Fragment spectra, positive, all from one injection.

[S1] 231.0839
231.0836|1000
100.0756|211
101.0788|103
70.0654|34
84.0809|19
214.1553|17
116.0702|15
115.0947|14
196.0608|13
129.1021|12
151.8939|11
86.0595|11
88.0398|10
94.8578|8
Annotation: Fragments with one fitting formula: 100.0756 C5H10NO+, 86.0595 C4H8NO+, 84.0809 C5H10N+, 70.0654 C4H8N+. RT 0.3 min.

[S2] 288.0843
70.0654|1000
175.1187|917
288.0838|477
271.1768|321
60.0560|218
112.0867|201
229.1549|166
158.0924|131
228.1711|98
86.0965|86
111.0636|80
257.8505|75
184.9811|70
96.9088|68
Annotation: Ion formula probably C10H19KNO6+. This ion alone may not settle the call. RT 0.4 min.

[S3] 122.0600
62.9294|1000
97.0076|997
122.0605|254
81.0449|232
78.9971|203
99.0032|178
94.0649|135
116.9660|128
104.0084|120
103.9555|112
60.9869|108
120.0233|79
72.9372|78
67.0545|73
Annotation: Ion formula C7H8NO+; adduct and structure open. May be an in-source fragment. RT 0.6 min.

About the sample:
Source given for the study: environmental samples
Acquired on: Q Exactive
Method: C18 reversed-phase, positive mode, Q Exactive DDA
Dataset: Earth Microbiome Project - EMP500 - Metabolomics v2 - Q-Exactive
